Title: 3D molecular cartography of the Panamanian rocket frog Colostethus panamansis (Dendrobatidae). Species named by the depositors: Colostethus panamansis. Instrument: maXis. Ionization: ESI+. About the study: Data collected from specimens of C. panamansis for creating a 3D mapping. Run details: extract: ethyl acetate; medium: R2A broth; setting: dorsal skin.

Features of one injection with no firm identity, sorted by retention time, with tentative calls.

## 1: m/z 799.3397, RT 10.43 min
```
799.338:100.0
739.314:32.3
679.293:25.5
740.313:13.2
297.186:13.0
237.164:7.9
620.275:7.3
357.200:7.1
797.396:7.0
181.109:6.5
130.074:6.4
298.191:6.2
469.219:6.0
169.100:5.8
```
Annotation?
Mass differences fit C2H4O2 to 739.314.

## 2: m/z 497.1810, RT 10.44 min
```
497.178:100.0 C25H30NaO9+ precursor
233.078:21.4 C11H14NaO4+
381.094:18.9 C19H18NaO7+
437.247:14.4
277.069:10.1
377.227:9.6
382.096:8.1
129.052:3.9 C4H10NaO3+
375.145:3.7
317.212:3.2
234.079:3.0
278.073:2.7
305.100:2.5
438.251:2.4
```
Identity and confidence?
Ion C25H30NaO9+, likely [M+Na]+ of C25H30O9; structure open. Likely class: Benzene and substituted derivatives. A better scan would help confirm this.

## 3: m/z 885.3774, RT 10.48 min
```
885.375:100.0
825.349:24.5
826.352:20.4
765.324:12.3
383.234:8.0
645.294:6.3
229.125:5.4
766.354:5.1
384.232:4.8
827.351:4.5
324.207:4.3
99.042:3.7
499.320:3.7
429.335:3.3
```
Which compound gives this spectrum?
Mass differences fit C2H4O2 to 825.349.

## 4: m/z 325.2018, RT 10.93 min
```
165.054:100.0 C9H9O3+
161.096:74.5 C11H13O+
221.116:39.4 C13H17O3+
209.120:17.3
137.060:12.2 C8H9O2+
175.107:11.5
162.099:11.5
166.056:11.3
179.107:11.3 C11H15O2+
123.047:11.0
197.078:9.1
203.103:9.1
251.124:7.1
159.130:6.8
```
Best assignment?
Ion C18H29O5+, likely [M+H]+ of C18H28O5; structure open. A better scan would help confirm this.

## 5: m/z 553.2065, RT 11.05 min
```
553.204:100.0 C28H34NaO10+ precursor
333.094:40.7
431.168:22.4
149.059:7.2 C9H9O2+
493.319:6.0
334.098:4.9
432.176:4.1
433.298:4.0
337.111:3.1
494.319:3.0
373.268:2.6
361.123:1.7 C17H22NaO7+
434.292:1.7
233.078:1.6
```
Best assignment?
Tentative composition C28H34NaO10+. A better scan would help confirm this.

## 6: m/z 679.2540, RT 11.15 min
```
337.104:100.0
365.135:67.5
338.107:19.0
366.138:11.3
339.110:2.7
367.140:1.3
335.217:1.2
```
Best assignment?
Formula candidates: C40H39O10+ (96% of fragment height).

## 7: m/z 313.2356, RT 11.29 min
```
313.235:100.0 C18H33O4+ precursor
149.059:15.4 C9H9O2+
105.035:6.4 C7H5O+
123.079:2.5 C8H11O+
171.131:1.6
95.055:1.4
97.067:1.3
147.115:1.2 C11H15+
151.071:1.2
268.132:1.1
97.102:1.1 C7H13+
111.078:1.0
111.064:1.0
155.104:1.0
```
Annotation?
Tentative composition C18H33O4+. The call may need more than this one scan.

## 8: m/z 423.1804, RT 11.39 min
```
423.177:100.0 C23H28NaO6+ precursor
301.140:21.3 C16H22NaO4+
365.132:6.1 C20H22NaO5+ (C3H6O lost)
302.142:5.6
106.037:2.1
163.077:1.6 C10H11O2+
421.251:1.1
113.056:1.1 C4H10NaO2+
146.985:1.1
261.114:1.0 C15H17O4+
159.071:1.0
301.091:1.0
171.008:1.0
103.016:1.0 C5H4NaO+
```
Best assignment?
Ion C23H28NaO6+, likely [M+Na]+ of C23H28O6; structure open. Likely class: Benzene and substituted derivatives. A better scan would help confirm this.
Ranked candidates for C23H28O6 [M+Na]+: 2-[2-(2-benzoyloxypropoxy)propoxy]propyl benzoate, CC(COC(=O)c1ccccc1)OCC(C)OCC(C)OC(=O)c1ccccc1 (23%); [1-benzoyloxy-1-hydroxy-2-(1-hydroxypropyl)hexyl] benzoate, CCCCC(C(O)CC)C(O)(OC(=O)c1ccccc1)OC(=O)c1ccccc1 (4%); (1-benzoyloxy-4-ethyl-3,5-dihydroxyheptyl) benzoate, CCC(O)C(CC)C(O)CC(OC(=O)c1ccccc1)OC(=O)c1ccccc1 (4%); 3-[3-(3-benzoyloxypropoxy)propoxy]propyl benzoate, O=C(OCCCOCCCOCCCOC(=O)c1ccccc1)c1ccccc1 (4%); (1-benzoyloxy-3,5-dihydroxy-2,4-dimethylheptyl) benzoate, CCC(O)C(C)C(O)C(C)C(OC(=O)c1ccccc1)OC(=O)c1ccccc1 (4%); other (61%)

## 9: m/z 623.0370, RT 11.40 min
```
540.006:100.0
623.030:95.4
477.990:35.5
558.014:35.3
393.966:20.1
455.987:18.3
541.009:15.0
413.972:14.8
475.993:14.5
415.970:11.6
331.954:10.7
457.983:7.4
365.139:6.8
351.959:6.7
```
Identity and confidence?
Likely inorganic or metal-containing ion. A better scan would help confirm this.

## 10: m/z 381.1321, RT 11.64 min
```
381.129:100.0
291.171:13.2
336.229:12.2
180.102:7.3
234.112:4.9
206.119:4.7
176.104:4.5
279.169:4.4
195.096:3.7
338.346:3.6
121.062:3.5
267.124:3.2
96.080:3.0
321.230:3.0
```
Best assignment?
No annotation.

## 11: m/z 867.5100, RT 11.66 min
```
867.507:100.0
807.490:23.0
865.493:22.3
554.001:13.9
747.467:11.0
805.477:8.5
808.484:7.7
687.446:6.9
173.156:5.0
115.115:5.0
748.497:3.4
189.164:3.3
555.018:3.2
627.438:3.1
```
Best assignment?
Mass differences fit C2H4O2 to 807.490, C6H12O6 to 687.446. Small ions: 173.156 C10H21O2+.

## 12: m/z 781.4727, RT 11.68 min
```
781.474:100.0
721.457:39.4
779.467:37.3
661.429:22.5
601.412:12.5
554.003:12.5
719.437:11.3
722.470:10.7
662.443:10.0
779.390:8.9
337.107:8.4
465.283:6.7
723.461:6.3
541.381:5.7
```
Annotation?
Mass differences fit C2H4O2 to 721.457, C6H12O6 to 601.412.

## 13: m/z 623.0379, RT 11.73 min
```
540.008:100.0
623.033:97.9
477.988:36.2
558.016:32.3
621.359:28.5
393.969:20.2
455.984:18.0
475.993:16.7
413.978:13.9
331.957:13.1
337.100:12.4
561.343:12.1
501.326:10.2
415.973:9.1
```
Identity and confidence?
Likely inorganic or metal-containing ion. A better scan would help confirm this.

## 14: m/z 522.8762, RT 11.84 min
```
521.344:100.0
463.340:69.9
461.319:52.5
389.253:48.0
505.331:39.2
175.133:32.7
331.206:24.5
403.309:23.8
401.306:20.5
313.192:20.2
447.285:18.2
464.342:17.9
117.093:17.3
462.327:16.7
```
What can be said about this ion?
Small ions: 117.093 C6H13O2+.

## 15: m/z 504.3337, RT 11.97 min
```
444.307:100.0 C25H43NNaO4+ (C2H4O2 lost)
332.181:54.0 C17H27NNaO4+
392.204:37.4 C19H31NNaO6+
254.137:35.7
445.310:34.0
236.126:32.0
190.122:24.6
208.133:22.4 C12H18NO2+
216.101:16.3
502.316:14.0
163.113:13.6 C11H15O+
252.119:11.7 C11H19NNaO4+
388.242:11.1 C21H35NNaO4+
255.142:10.3
```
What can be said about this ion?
Tentative composition C27H47NNaO6+. A better scan would help confirm this.

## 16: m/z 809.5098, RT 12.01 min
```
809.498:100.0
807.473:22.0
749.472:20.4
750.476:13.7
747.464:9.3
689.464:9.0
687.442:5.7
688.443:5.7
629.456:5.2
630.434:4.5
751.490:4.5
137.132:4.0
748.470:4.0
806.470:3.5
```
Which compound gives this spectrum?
No confident match or formula.

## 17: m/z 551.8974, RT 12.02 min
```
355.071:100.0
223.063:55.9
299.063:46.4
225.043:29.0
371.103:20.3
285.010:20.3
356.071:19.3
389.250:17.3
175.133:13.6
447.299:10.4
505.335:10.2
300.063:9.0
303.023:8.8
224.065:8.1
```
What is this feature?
Likely siloxane background ion.

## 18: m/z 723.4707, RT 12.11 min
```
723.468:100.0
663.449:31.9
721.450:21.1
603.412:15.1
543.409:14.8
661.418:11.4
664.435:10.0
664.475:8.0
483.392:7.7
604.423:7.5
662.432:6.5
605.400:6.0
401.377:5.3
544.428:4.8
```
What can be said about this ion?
Mass differences fit C2H4O2 to 663.449, C6H12O6 to 543.409.

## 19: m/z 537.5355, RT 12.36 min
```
282.278:100.0 C18H36NO+
283.281:28.8
299.299:17.9
281.294:17.1 C18H37N2+
535.315:6.6
284.283:4.6
254.243:3.9
535.281:3.8
253.143:3.7
285.046:3.2
300.320:3.2
537.533:3.1 C34H69N2O2+ precursor
208.138:3.1
211.058:3.0
```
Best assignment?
Tentatively N-[2-(hexadecanoylamino)ethyl]hexadecanamide, CCCCCCCCCCCCCCCC(=O)NCCNC(=O)CCCCCCCCCCCCCCC or a related isomer (C34H68N2O2, [M+H]+). Likely class: Fatty Acyls. A better scan would help confirm this.
Ranked candidates for C34H68N2O2 [M+H]+: N-[2-(hexadecanoylamino)ethyl]hexadecanamide, CCCCCCCCCCCCCCCC(=O)NCCNC(=O)CCCCCCCCCCCCCCC (59%); other (41%)

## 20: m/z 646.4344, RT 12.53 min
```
646.428:100.0 C35H61NNaO8+ precursor
280.151:23.2 C13H23NNaO4+
586.407:22.5 C33H57NNaO6+ (C2H4O2 lost)
534.299:18.3 C27H45NNaO8+
234.149:15.3
644.411:13.6
474.280:9.0 C25H41NNaO6+
587.405:6.0
584.392:5.9
535.302:5.3
337.104:5.0
207.139:5.0 C13H19O2+
475.280:4.9
235.154:4.4
```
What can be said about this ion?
Tentative composition C35H61NNaO8+. A better scan would help confirm this.

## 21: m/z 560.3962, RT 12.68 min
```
560.391:100.0 C31H55NNaO6+ precursor
500.370:22.6 C29H51NNaO4+ (C2H4O2 lost)
388.244:21.3 C21H35NNaO4+
448.265:16.4 C23H39NNaO6+
236.128:15.4
254.139:11.5
305.170:8.8 C16H26NaO4+
208.134:8.2 C12H18NO2+
190.122:7.6
501.374:6.8
309.276:6.7
163.110:4.9 C9H16NaO+
498.362:4.6
389.242:4.4
```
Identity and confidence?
Ion C31H55NNaO6+, likely [M+Na]+ of C31H55NO6; structure open.

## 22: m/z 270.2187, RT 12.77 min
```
225.159:100.0 C12H21N2O2+ (C2H7N lost)
168.102:37.1 C9H14NO2+
140.108:32.2 C8H14NO+
207.149:29.9 C12H19N2O+ (C2H9NO lost)
226.145:27.1
126.091:15.5 C7H12NO+
167.119:12.9 C9H15N2O+
169.106:10.0
224.131:9.6
141.094:6.5
177.170:3.7
99.064:3.6
152.097:3.5
112.094:3.4
```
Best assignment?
Ion C14H28N3O2+, likely [M+H]+ of C14H27N3O2; structure open.

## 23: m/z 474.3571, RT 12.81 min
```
474.356:100.0 C29H48NO4+ precursor
362.230:33.7 C21H32NO4+
363.233:10.1
471.367:7.6
155.072:6.0 C8H11O3+
250.106:4.9 C13H16NO4+
123.081:4.5 C8H11O+
471.327:3.6
472.350:3.1
236.143:3.0 C17H18N+
407.381:3.0
109.096:2.9
169.087:2.8 C9H13O3+
157.053:2.7
```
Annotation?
Tentative composition C29H48NO4+.

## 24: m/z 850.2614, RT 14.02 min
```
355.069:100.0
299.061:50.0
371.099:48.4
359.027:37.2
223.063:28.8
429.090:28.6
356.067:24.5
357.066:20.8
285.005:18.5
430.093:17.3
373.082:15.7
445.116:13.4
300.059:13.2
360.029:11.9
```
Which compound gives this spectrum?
Likely siloxane background ion.

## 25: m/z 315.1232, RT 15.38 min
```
149.060:100.0 C9H9O2+ (piece *CCOC(=O)c1ccccc1)
105.034:46.6 C7H5O+ benzoyl
150.062:16.0
106.036:8.5
215.027:6.9
297.887:6.5
149.901:5.2
205.009:5.1
239.865:5.1
312.296:4.9
268.172:4.8
106.009:4.7
270.138:4.3
149.097:4.1 C10H13O+
```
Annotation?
Likely Diethylene glycol dibenzoate, O=C(OCCOCCOC(=O)c1ccccc1)c1ccccc1 (C18H18O5, [M+H]+). A better scan would help confirm this.
Ranked candidates for C18H18O5 [M+H]+: Diethylene glycol dibenzoate, O=C(OCCOCCOC(=O)c1ccccc1)c1ccccc1 (83%); other (17%)

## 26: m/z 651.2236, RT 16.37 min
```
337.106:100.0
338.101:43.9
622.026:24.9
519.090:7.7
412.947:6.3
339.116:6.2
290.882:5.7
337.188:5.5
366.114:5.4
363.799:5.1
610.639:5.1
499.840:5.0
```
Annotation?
Tentative composition C36H36NaO10+.

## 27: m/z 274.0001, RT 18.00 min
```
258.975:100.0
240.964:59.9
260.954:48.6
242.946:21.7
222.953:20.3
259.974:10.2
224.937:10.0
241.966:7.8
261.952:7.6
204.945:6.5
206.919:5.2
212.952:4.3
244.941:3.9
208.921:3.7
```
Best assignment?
Likely inorganic or metal-containing ion.

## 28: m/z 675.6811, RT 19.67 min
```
338.340:100.0 C22H44NO+
337.103:89.9
365.138:46.0
321.315:31.8 C22H41O+
339.348:21.7
125.098:21.1
303.299:19.0 C17H39N2O2+
226.216:16.2 C14H28NO+
338.391:15.9
219.210:13.4 C16H27+
338.286:12.5
135.119:12.2 C10H15+
338.122:11.9
153.126:11.3 C10H17O+
```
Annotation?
Tentative composition C44H87N2O2+. A better scan would help confirm this.

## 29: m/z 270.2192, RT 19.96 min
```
225.160:100.0 C12H21N2O2+ (C2H7N lost)
168.104:39.9
140.107:34.2 C8H14NO+
207.148:27.3 C12H19N2O+ (C2H9NO lost)
226.147:22.5
270.220:22.2 C14H28N3O2+ precursor
169.105:14.9
167.115:14.5
98.058:11.0
170.090:8.1
179.114:6.9
169.081:6.8
148.088:6.7 C8H10N3+
208.150:6.4
```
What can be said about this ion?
Tentative composition C14H28N3O2+. A better scan would help confirm this.
